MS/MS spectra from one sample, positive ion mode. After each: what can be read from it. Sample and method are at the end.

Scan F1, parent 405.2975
25-100%: 149.0229 [C8H5O3+]
0-25%: 95.0853 [C7H11+] / 109.1009 [C8H13+] / 122.1272 / 123.1165 [C9H15+] / 128.9532 / 135.1155 / 137.1328 [C10H17+] / 164.9194 / 256.3171 / 292.3509 / 307.8192 / 339.2973 / 346.0488
Result: Tentative composition C25H41O4+. This scan alone may not settle the call. (p = 0.79). RT = 34.3 min

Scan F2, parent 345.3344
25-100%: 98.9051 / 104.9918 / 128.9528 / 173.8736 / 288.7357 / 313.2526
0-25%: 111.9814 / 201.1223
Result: Tentative composition C21H45O3+. RT = 36.2 min

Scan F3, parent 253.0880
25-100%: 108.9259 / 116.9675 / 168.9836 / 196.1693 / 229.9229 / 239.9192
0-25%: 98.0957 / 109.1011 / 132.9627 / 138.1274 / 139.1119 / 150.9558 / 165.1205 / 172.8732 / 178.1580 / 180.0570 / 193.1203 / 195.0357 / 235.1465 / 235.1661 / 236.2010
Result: Fragments with one fitting formula: 139.1119 C9H15O+, 109.1011 C8H13+. RT = 36.2 min

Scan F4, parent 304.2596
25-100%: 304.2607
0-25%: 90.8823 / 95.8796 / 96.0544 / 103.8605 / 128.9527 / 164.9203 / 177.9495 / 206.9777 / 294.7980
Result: The ion is C18H35NNaO+. Another ion of the same compound would help confirm this. RT = 34.6 min

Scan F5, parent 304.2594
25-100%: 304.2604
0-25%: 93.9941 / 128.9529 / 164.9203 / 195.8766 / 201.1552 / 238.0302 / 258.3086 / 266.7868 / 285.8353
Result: The ion is C18H35NNaO+. Another ion of the same compound would help confirm this. RT = 33.5 min

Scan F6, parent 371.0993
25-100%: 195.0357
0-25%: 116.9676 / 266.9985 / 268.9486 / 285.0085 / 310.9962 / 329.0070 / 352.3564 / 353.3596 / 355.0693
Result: Likely siloxane background ion. This scan alone may not settle the call. (p = 0.93). RT = 34.1 min

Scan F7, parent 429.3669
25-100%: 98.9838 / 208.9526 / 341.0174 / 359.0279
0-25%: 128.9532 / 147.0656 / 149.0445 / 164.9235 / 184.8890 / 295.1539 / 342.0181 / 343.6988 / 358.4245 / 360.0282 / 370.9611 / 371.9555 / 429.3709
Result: Likely siloxane background ion. (p = 0.95). RT = 33.5 min

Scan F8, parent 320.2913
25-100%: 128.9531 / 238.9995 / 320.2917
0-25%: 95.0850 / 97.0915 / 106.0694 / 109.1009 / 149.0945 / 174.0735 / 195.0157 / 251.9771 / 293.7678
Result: Tentative composition C19H39NNaO+. Another ion of the same compound would help confirm this. Much of the strong signal is not assigned to this ion. RT = 33.2 min

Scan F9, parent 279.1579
25-100%: 149.0232 [C8H5O3+]
0-25%: 95.0853 [C7H11+] / 121.1010 [C9H13+] / 133.8736 / 161.0988 / 201.0454 / 225.1438 / 261.1718 / 261.2206 / 262.2240
Result: Likely formula C16H22O4 ([M+H]+, ion C16H23O4+). Likely class: Benzene and substituted derivatives. This scan alone may not settle the call. (p = 0.76). RT = 33.3 min

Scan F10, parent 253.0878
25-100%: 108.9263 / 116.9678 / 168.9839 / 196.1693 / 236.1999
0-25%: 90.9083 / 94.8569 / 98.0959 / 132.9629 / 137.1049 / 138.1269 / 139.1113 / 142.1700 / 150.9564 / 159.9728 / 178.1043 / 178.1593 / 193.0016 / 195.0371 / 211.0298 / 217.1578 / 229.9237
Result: Fragments with one fitting formula: 139.1113 C9H15O+. RT = 35.2 min

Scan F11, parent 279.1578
25-100%: 149.0231 [C8H5O3+]
0-25%: 90.9662 / 95.0849 [C7H11+] / 96.9641 / 109.1082 / 122.1655 / 258.1840 / 261.1785 / 261.2202 / 262.2264
Result: Likely formula C16H22O4 ([M+H]+, ion C16H23O4+). This scan alone may not settle the call. (p = 0.81). RT = 34.4 min.
Candidates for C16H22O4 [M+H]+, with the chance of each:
- Dibutyl phthalate, CCCCOC(=O)c1ccccc1C(=O)OCCCC (29%)
- Diisobutyl phthalate, CC(C)COC(=O)c1ccccc1C(=O)OCC(C)C (5%)
- Octyl hydrogen phthalate, CCCCCCCCOC(=O)c1ccccc1C(=O)O (3%)
- none of these (63%)

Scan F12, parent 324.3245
25-100%: 324.3251 [precursor]
0-25%: 95.0850 [C7H11+] / 97.1005 [C7H13+] / 109.1007 [C8H13+] / 111.1164 [C8H15+] / 114.0911 [C6H12NO+] / 121.1010 [C9H13+] / 123.1163 [C9H15+] / 128.1069 [C7H14NO+] / 128.9534 / 135.1165 [C10H15+] / 139.1112 [C9H15O+] / 142.1224 [C8H16NO+] / 149.1326 [C11H17+] / 163.1474 [C12H19+] / 170.1537 [C10H20NO+] / 222.9757 / 264.0049 / 264.9864 / 265.9881 / 289.2891 [C21H37+ (loss of H2O + NH3)] / 307.2988 [C21H39O+ (loss of NH3)]
Result: Tentatively the lipid FA 21:1 amide (C21H41NO, [M+H]+). (p = 0.66). RT = 34.9 min

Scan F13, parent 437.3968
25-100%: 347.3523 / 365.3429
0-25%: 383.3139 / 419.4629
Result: Tentative composition C28H53O3+. This scan alone may not settle the call. RT = 36.4 min

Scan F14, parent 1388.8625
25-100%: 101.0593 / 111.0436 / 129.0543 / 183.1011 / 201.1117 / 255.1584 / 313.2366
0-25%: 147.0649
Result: Fragments with one fitting formula: 147.0649 C6H11O4+, 129.0543 C6H9O3+, 111.0436 C6H7O2+, 101.0593 C5H9O2+. RT = 35.5 min

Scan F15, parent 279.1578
25-100%: 149.0231 [C8H5O3+]
0-25%: 93.0621 / 110.9132 / 122.0948 / 170.0358 / 259.2328 / 261.2182 / 262.2248
Result: Likely formula C16H22O4 ([M+H]+, ion C16H23O4+). Likely class: Benzene and substituted derivatives. (p = 0.81). RT = 36.4 min.
Candidates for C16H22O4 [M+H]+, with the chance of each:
- Octyl hydrogen phthalate, CCCCCCCCOC(=O)c1ccccc1C(=O)O (18%)
- Diisobutyl phthalate, CC(C)COC(=O)c1ccccc1C(=O)OCC(C)C (6%)
- Dibutyl phthalate, CCCCOC(=O)c1ccccc1C(=O)OCCCC (6%)
- none of these (70%)

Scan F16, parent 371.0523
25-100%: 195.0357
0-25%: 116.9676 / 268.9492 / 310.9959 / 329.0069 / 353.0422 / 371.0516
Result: Likely metal adduct ion. This scan alone may not settle the call. (p = 0.76). RT = 33.1 min

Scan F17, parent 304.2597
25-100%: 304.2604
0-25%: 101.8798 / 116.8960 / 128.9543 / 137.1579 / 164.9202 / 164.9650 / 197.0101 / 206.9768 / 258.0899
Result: The ion is C18H35NNaO+. Another ion of the same compound would help confirm this. RT = 36.6 min

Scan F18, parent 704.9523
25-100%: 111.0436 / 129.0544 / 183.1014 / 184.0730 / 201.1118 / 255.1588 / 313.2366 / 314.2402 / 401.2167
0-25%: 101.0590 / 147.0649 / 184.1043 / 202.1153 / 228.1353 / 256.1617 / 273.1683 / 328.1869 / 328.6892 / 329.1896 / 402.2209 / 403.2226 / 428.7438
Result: Fragments with one fitting formula: 147.0649 C6H11O4+, 129.0544 C6H9O3+, 111.0436 C6H7O2+. RT = 35.6 min

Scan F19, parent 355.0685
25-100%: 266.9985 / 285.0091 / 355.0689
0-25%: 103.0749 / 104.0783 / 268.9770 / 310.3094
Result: Likely siloxane background ion. (p = 0.95). RT = 34.0 min

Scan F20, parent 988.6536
25-100%: 111.0437 [C6H7O2+] / 129.0544 [C6H9O3+] / 183.1013 [C10H15O3+] / 201.1117 [C10H17O4+] / 255.1586 [C14H23O4+] / 313.2368 [C18H33O4+]
0-25%: 101.0593 [C5H9O2+] / 147.0650 [C6H11O4+] / 401.2164 [C20H33O8+] / 513.3405 [C28H49O8+]
Result: Tentative composition C52H94NO16+. (p = 0.64). RT = 34.1 min

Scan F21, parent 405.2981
25-100%: 149.0230 [C8H5O3+]
0-25%: 128.9529 / 234.9164
Result: Tentative composition C25H41O4+. Likely class: Benzene and substituted derivatives. This scan alone may not settle the call. (p = 0.73). RT = 35.3 min

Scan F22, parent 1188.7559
25-100%: 111.0437 [C6H7O2+] / 129.0543 [C6H9O3+] / 183.1012 [C10H15O3+] / 201.1116 [C10H17O4+] / 255.1584 [C14H23O4+] / 313.2366 [C18H33O4+]
0-25%: 101.0592 [C5H9O2+] / 147.0648 [C6H11O4+] / 401.2158 [C20H33O8+] / 513.3396
Result: Tentative composition C63H106N5O16+. This scan alone may not settle the call. (p = 0.73). RT = 34.7 min

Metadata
Source: Homo sapiens
Acquired on: LTQ Orbitrap Velos
Sample: material: Calu-3 2B4 cells; treatment: MERS-CoV expressing RFP infection; time: 7 hours; method: lipidomics, positive mode
Dataset: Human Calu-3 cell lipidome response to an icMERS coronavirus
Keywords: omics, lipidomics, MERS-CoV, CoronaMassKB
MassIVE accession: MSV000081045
